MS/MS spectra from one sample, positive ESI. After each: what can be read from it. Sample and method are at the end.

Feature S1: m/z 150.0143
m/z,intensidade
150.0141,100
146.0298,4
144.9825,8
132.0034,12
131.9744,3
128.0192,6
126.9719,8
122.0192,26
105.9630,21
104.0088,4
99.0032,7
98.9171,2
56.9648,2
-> Precursor loses H2O to 132.0034, CO to 122.0192, CH2O2 to 104.0088. Formula: undetermined. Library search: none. tR 0.5 min.

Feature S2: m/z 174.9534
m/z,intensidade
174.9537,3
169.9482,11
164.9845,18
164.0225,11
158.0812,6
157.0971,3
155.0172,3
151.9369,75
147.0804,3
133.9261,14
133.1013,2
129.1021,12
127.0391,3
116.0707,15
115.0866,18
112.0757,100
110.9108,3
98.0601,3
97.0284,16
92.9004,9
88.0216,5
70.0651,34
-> Reads as inorganic or metal-containing ion. This scan alone may not settle the call. tR 0.6 min.

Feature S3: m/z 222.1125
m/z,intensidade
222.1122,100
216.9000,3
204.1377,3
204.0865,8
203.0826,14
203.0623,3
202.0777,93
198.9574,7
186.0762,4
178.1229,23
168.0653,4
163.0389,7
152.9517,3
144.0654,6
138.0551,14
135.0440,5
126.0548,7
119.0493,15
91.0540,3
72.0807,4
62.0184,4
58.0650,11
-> Ion formula probably C12H16NO3+. Another ion of the same compound would help confirm this. tR 0.6 min.

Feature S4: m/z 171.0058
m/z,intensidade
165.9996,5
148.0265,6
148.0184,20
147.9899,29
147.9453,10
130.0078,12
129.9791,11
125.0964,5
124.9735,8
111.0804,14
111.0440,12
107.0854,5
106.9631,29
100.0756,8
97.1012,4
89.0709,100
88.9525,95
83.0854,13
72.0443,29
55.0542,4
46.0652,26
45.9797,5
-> Formula: undetermined. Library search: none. tR 0.5 min.

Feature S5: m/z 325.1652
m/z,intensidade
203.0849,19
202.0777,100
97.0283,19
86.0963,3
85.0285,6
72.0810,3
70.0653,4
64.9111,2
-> Low-mass fragments fit 97.0283 C5H5O2+, 85.0285 C4H5O2+. Tentative formulas, best first: C18H21N4O2+ (score 0.13, explains 95%). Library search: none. tR 0.6 min.

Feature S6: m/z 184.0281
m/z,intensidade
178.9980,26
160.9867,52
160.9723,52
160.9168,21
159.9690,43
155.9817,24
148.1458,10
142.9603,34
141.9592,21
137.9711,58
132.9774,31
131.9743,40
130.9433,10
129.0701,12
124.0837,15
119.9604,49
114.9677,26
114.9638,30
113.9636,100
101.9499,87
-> Reads as inorganic or metal-containing ion. tR 0.5 min.

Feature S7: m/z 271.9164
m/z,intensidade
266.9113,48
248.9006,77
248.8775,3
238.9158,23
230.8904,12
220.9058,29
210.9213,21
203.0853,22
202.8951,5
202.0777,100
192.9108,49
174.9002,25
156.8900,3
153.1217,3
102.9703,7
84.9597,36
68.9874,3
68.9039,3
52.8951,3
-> Reads as inorganic or metal-containing ion. tR 0.5 min.

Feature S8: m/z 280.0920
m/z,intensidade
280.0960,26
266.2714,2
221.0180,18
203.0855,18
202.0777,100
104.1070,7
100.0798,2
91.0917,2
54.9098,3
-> Ion formula probably C8H20NNaO6P+. Some main peaks are unassigned, so the spectrum may be mixed. tR 0.5 min.

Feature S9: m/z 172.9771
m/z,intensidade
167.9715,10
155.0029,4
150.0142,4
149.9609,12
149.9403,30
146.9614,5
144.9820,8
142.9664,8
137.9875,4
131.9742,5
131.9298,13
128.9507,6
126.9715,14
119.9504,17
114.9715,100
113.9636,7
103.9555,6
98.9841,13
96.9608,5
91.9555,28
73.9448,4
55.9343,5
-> Reads as inorganic or metal-containing ion. tR 0.6 min.

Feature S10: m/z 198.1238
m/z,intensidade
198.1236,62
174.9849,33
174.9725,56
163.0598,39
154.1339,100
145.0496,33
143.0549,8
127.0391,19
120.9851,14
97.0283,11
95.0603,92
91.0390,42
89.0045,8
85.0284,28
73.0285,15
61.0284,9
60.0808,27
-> Precursor loses CO2 to 154.1339. Low-mass fragments fit 154.1339 C8H16N3+, 127.0391 C6H7O3+, 97.0283 C5H5O2+, 95.0603 C5H7N2+, 85.0284 C4H5O2+, 73.0285 C3H5O2+, 61.0284 C2H5O2+, 60.0808 C3H10N+. Commonly read as 85.0284 (the acylcarnitine marker), though other structures fit. Formula: undetermined. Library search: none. tR 0.5 min.

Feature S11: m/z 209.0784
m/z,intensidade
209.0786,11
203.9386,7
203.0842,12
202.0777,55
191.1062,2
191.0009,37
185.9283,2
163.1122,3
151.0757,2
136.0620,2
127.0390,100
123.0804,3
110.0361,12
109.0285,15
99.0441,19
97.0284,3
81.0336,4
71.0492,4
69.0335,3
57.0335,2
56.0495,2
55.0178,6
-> Low-mass fragments fit 127.0390 C6H7O3+, 99.0441 C5H7O2+, 55.0178 C3H3O+. Formula: undetermined. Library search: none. tR 0.5 min.

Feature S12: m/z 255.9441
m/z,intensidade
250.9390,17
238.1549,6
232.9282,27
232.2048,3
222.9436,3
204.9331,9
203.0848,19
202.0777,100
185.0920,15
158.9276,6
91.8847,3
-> Reads as inorganic or metal-containing ion. This scan alone may not settle the call. tR 0.5 min.

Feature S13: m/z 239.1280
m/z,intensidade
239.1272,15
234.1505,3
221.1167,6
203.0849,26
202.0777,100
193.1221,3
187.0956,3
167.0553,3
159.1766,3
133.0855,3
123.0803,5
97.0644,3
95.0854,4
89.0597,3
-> Ion formula probably C13H19O4+. This spectrum alone may not be enough to confirm it. Some main peaks are unassigned, so the spectrum may be mixed. tR 0.6 min.

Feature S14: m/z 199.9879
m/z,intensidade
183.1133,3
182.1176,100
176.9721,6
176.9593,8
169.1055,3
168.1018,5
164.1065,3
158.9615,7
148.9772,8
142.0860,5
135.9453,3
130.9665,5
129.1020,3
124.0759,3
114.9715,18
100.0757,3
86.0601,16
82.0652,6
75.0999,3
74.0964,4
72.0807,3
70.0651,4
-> Reads as inorganic or metal-containing ion. This scan alone may not settle the call. tR 0.6 min.

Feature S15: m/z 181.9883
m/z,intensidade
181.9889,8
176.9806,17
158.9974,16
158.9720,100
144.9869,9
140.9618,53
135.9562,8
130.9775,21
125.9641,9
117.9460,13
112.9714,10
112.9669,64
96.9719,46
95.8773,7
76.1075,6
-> Reads as inorganic or metal-containing ion. tR 0.5 min.

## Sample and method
Listed for the study as a whole: Synechococcus, environmental samples
Instrument: Orbitrap Exploris 480
Method: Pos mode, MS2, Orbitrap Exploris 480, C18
Material: algal extract only
Project: DOM Interlab Ring Trial LCMS - Lab 26
Accession: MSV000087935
